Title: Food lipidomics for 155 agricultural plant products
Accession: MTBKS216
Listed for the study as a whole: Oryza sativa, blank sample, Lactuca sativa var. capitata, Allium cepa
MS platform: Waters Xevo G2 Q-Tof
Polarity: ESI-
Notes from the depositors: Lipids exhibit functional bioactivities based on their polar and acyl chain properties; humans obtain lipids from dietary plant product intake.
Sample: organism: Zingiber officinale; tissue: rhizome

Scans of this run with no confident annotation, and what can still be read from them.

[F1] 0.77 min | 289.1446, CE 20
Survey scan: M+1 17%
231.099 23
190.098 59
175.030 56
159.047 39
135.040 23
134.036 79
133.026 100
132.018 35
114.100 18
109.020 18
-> Tentative composition C17H21O4-. Some main peaks are unassigned, so the spectrum may be mixed.

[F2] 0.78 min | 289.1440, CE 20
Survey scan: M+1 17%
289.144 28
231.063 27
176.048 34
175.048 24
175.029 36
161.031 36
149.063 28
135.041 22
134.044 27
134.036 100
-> Tentative composition C17H21O4-. Some main peaks are unassigned, so the spectrum may be mixed.

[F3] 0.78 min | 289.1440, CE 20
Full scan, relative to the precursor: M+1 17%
231.103 24 C14H15O3-
175.041 51 C10H7O3-
170.123 20
160.016 100
145.033 24
134.038 84
134.029 51
133.026 25
132.023 57
117.031 44
-> Tentative composition C17H21O4-. (p = 0.75).
Chance of each structure for C17H22O4 [M-H]-: [6]-Dehydrogingerdione, CCCCCC(=O)CC(=O)C=Cc1ccc(O)c(OC)c1: 0.10 | COc1cc(C=CC(=O)CC(=O)CC(C)(C)C)ccc1O: 0.04 | 1-Dehydro-[6]-gingerdione, CCCCCC(O)=CC(=O)C=Cc1ccc(O)c(OC)c1: 0.04 | 3-hydroxy-1-(4-hydroxy-3-methoxyphenyl)deca-1,3-dien-5-one, CCCCCC(=O)C=C(O)C=Cc1ccc(O)c(OC)c1: 0.04 | not listed: 0.78

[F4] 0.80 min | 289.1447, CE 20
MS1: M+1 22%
274.122 28
246.127 13
221.159 18
216.047 12
176.045 25
175.041 72 C10H7O3-
155.113 27
149.063 28
134.036 100
132.025 26
-> Ion C17H21O4-, likely [M-H]- of C17H22O4; structure open. (p = 0.84).
Chance of each structure for C17H22O4 [M-H]-: [6]-Dehydrogingerdione, CCCCCC(=O)CC(=O)C=Cc1ccc(O)c(OC)c1: 0.39 | 1-Dehydro-[6]-gingerdione, CCCCCC(O)=CC(=O)C=Cc1ccc(O)c(OC)c1: 0.08 | COc1cc(C=CC(=O)CC(=O)CC(C)(C)C)ccc1O: 0.07 | 3-hydroxy-1-(4-hydroxy-3-methoxyphenyl)deca-1,3-dien-5-one, CCCCCC(=O)C=C(O)C=Cc1ccc(O)c(OC)c1: 0.06 | not listed: 0.40

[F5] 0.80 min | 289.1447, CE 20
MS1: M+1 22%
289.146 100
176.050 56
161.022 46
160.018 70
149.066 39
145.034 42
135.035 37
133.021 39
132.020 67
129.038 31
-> Tentative composition C17H21O4-. Some main peaks are unassigned, so the spectrum may be mixed.

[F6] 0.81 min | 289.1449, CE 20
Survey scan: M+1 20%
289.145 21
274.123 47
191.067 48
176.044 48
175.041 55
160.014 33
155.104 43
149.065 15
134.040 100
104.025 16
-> Ion C17H21O4-, likely [M-H]- of C17H22O4; structure open. Some main peaks are unassigned, so the spectrum may be mixed.

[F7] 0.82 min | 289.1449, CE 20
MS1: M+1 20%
228.925 43
205.121 11 C13H17O2-
176.046 16
175.042 51 C10H7O3-
161.024 24 C9H5O3-
160.016 100
145.029 23 C9H5O2-
134.035 21
113.098 27 C7H13O-
108.015 13
-> Tentative composition C17H21O4-. (p = 0.71).
Chance of each structure for C17H22O4 [M-H]-: [6]-Dehydrogingerdione, CCCCCC(=O)CC(=O)C=Cc1ccc(O)c(OC)c1: 0.39 | COc1cc(C=CC(=O)CC(=O)CC(C)(C)C)ccc1O: 0.05 | 3-hydroxy-1-(4-hydroxy-3-methoxyphenyl)deca-1,3-dien-5-one, CCCCCC(=O)C=C(O)C=Cc1ccc(O)c(OC)c1: 0.04 | 1-Dehydro-[6]-gingerdione, CCCCCC(O)=CC(=O)C=Cc1ccc(O)c(OC)c1: 0.03 | not listed: 0.49

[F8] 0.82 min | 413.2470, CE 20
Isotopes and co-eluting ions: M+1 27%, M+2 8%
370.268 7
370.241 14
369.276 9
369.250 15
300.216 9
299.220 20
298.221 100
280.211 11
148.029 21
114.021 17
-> Losses from the precursor: HNCO to 370.241. Low-mass fragments fit 114.021 C4H4NO3-. Tentative formulas, best first: C21H37N2O4S- (score 0.27, explains 85%). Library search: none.

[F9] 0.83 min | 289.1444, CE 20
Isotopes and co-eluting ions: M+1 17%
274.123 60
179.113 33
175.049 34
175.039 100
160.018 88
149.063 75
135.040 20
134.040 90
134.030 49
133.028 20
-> Ion C17H21O4-, likely [M-H]- of C17H22O4; structure open. Some main peaks are unassigned, so the spectrum may be mixed.

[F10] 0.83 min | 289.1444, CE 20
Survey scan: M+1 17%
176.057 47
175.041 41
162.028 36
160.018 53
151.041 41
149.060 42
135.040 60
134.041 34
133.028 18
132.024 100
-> Ion C17H21O4-, likely [M-H]- of C17H22O4; structure open. Some main peaks are unassigned, so the spectrum may be mixed.

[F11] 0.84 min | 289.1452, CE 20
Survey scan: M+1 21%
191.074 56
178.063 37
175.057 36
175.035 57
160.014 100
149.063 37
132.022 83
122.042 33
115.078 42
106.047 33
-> Tentative composition C17H21O4-. This scan alone may not settle the call. Some main peaks are unassigned, so the spectrum may be mixed.

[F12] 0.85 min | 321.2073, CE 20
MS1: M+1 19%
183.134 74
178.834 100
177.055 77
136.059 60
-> Tentative composition C19H29O4-. Some main peaks are unassigned, so the spectrum may be mixed.

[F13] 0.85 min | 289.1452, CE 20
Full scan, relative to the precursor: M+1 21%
274.122 44
205.124 18 C13H17O2-
190.101 44
176.049 100
175.047 18
160.015 42
134.034 54
120.897 14
117.029 14
104.030 15
-> Tentative composition C17H21O4-. (p = 0.66).
Chance of each structure for C17H22O4 [M-H]-: [6]-Dehydrogingerdione, CCCCCC(=O)CC(=O)C=Cc1ccc(O)c(OC)c1: 0.29 | 3-hydroxy-1-(4-hydroxy-3-methoxyphenyl)deca-1,3-dien-5-one, CCCCCC(=O)C=C(O)C=Cc1ccc(O)c(OC)c1: 0.20 | COc1cc(C=CC(=O)CC(=O)CC(C)(C)C)ccc1O: 0.03 | not listed: 0.48

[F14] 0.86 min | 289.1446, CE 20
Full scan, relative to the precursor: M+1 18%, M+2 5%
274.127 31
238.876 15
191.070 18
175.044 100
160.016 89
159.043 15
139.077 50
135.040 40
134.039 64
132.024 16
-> Ion C17H21O4-, likely [M-H]- of C17H22O4; structure open. Some main peaks are unassigned, so the spectrum may be mixed.

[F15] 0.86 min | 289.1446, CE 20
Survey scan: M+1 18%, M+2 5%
190.033 49
176.053 24
175.041 54 C10H7O3-
174.035 16
160.024 15
160.012 22
147.043 21
134.947 17
134.036 100
132.020 89
-> Tentative composition C17H21O4-. (p = 0.71).
Chance of each structure for C17H22O4 [M-H]-: [6]-Dehydrogingerdione, CCCCCC(=O)CC(=O)C=Cc1ccc(O)c(OC)c1: 0.17 | 3-hydroxy-1-(4-hydroxy-3-methoxyphenyl)deca-1,3-dien-5-one, CCCCCC(=O)C=C(O)C=Cc1ccc(O)c(OC)c1: 0.05 | 1-Dehydro-[6]-gingerdione, CCCCCC(O)=CC(=O)C=Cc1ccc(O)c(OC)c1: 0.04 | not listed: 0.74

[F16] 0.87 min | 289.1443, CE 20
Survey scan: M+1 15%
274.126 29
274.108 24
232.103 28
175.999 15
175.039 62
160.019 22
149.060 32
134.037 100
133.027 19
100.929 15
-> Ion C17H21O4-, likely [M-H]- of C17H22O4; structure open. Some main peaks are unassigned, so the spectrum may be mixed.

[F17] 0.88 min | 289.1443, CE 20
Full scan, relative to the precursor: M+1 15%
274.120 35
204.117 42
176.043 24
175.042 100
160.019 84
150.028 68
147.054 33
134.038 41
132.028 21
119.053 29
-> Tentative composition C17H21O4-. Some main peaks are unassigned, so the spectrum may be mixed.

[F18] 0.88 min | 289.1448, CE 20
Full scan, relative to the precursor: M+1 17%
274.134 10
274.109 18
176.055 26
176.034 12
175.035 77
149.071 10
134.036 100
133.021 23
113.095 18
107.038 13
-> Tentative composition C17H21O4-. Some main peaks are unassigned, so the spectrum may be mixed.

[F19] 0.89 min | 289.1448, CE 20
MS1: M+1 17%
247.210 16
238.909 12
231.102 25 C14H15O3-
191.071 12 C11H11O3-
175.040 100 C10H7O3-
174.964 17
160.018 41
149.064 20
146.026 12
134.035 17
-> Ion C17H21O4-, likely [M-H]- of C17H22O4; structure open. (p = 0.84).
Chance of each structure for C17H22O4 [M-H]-: [6]-Dehydrogingerdione, CCCCCC(=O)CC(=O)C=Cc1ccc(O)c(OC)c1: 0.39 | 1-Dehydro-[6]-gingerdione, CCCCCC(O)=CC(=O)C=Cc1ccc(O)c(OC)c1: 0.17 | COc1cc(C=CC(=O)CC(=O)CC(C)(C)C)ccc1O: 0.06 | not listed: 0.38

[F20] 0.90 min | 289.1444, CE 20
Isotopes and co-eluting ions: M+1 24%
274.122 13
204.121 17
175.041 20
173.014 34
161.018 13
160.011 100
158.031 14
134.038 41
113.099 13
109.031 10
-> Ion C17H21O4-, likely [M-H]- of C17H22O4; structure open. Some main peaks are unassigned, so the spectrum may be mixed.

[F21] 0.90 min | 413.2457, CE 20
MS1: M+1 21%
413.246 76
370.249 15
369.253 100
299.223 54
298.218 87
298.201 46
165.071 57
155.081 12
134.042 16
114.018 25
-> Losses from the precursor: CO2 to 369.253. Low-mass fragments fit 114.018 C4H4NO3-. No confident formula. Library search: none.

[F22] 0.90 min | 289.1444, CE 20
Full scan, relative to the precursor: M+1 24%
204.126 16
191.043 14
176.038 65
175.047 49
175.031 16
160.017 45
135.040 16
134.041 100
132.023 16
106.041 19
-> Tentative composition C17H21O4-. This scan alone may not settle the call. Some main peaks are unassigned, so the spectrum may be mixed.

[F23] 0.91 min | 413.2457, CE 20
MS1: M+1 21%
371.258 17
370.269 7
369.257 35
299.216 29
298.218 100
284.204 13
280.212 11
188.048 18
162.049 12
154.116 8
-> Losses from the precursor: CO2 to 369.257, C5H7NO3 to 284.204. No confident formula. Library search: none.

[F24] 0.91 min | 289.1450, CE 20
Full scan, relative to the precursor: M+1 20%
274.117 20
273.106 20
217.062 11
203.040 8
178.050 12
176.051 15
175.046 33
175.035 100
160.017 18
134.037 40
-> Tentative composition C17H21O4-. Some main peaks are unassigned, so the spectrum may be mixed.

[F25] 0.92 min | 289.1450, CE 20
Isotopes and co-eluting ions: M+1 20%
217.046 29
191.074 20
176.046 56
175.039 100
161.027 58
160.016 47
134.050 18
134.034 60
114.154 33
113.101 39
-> Tentative composition C17H21O4-. Some main peaks are unassigned, so the spectrum may be mixed.

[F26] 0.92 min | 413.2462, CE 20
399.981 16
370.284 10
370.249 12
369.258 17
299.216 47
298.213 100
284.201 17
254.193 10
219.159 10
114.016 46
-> Losses from the precursor: CO2 to 369.258, C5H7NO3 to 284.201. No confident formula. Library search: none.

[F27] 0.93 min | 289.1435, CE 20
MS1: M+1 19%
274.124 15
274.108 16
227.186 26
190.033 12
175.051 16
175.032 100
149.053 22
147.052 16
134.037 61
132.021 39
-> Tentative composition C17H21O4-. This scan alone may not settle the call. Some main peaks are unassigned, so the spectrum may be mixed.

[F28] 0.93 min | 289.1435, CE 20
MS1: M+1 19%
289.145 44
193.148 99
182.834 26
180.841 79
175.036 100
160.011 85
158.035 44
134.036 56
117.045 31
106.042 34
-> Tentative composition C17H21O4-. This scan alone may not settle the call. Some main peaks are unassigned, so the spectrum may be mixed.

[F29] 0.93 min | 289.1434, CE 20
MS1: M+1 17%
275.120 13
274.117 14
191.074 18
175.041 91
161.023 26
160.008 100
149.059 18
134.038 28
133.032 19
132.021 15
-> Tentative composition C17H21O4-. Some main peaks are unassigned, so the spectrum may be mixed.

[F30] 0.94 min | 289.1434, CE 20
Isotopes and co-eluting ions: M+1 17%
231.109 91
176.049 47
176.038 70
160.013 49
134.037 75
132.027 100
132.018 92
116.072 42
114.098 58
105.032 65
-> Tentative composition C17H21O4-. This scan alone may not settle the call. Some main peaks are unassigned, so the spectrum may be mixed.

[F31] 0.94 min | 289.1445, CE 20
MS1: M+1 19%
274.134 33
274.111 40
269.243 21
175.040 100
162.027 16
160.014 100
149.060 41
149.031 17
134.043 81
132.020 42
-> Ion C17H21O4-, likely [M-H]- of C17H22O4; structure open. Some main peaks are unassigned, so the spectrum may be mixed.

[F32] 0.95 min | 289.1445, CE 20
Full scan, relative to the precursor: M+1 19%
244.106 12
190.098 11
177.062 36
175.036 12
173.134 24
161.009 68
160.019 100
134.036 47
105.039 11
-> Tentative composition C17H21O4-. This scan alone may not settle the call. Some main peaks are unassigned, so the spectrum may be mixed.

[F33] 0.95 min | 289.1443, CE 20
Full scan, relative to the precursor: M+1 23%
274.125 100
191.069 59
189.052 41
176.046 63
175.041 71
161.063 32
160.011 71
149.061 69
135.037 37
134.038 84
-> Ion C17H21O4-, likely [M-H]- of C17H22O4; structure open. Some main peaks are unassigned, so the spectrum may be mixed.

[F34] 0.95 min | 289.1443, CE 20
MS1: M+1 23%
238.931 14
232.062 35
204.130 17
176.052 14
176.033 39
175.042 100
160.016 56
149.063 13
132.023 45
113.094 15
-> Ion C17H21O4-, likely [M-H]- of C17H22O4; structure open. Some main peaks are unassigned, so the spectrum may be mixed.
